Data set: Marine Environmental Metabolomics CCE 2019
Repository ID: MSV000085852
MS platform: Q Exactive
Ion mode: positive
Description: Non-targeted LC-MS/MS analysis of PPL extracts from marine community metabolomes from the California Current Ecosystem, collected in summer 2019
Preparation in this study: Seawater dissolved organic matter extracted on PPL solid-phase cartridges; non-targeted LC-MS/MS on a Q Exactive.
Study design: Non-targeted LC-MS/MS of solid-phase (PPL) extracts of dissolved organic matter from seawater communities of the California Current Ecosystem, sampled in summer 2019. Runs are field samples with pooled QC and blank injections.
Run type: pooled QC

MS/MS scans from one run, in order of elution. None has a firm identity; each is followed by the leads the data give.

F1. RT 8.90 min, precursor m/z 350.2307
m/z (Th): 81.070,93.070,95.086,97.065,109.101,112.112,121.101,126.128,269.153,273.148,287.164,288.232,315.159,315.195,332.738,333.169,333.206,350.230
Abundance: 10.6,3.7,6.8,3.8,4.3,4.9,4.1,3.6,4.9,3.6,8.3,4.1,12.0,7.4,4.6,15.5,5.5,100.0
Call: Tentative composition C18H33NNaO4+. Another ion of the same compound would help confirm this. Confidence 0.88.
Peaks:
350.230 C18H33NNaO4+ (precursor)
333.206 C18H30NaO4+
288.232 C17H31NNaO+
126.128 C8H16N+
121.101 C9H13+
112.112 C7H14N+
109.101 C8H13+
97.065 C6H9O+
95.086 C7H11+
93.070 C7H9+
81.070 C6H9+

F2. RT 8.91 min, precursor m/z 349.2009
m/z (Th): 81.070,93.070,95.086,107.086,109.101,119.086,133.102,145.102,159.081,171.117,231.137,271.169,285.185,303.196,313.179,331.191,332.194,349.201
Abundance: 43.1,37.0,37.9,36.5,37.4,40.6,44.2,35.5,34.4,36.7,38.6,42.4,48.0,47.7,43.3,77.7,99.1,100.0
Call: Ion C20H29O5+, likely [M+H]+ of C20H28O5; structure open. Confidence 0.93.
Peaks:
349.201 C20H29O5+ (precursor)
331.191 C20H27O4+
303.196 C19H27O3+
171.117 C13H15+
159.081 C11H11O+
119.086 C9H11+
109.101 C8H13+
107.086 C8H11+
95.086 C7H11+
93.070 C7H9+
81.070 C6H9+

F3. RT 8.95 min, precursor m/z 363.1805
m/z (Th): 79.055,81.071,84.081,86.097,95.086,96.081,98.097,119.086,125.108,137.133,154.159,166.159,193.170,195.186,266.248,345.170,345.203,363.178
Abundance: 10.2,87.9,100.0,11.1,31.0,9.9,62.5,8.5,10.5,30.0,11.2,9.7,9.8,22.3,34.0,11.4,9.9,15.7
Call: Losses from the precursor: H2O to 345.170. Small ions: 166.159 C11H20N+, 154.159 C10H20N+, 137.133 C10H17+, 125.108 C7H13N2+, 119.086 C9H11+, 98.097 C6H12N+, 96.081 C6H10N+, 95.086 C7H11+, 86.097 C5H12N+, 84.081 C5H10N+, 81.071 C6H9+, 79.055 C6H7+.
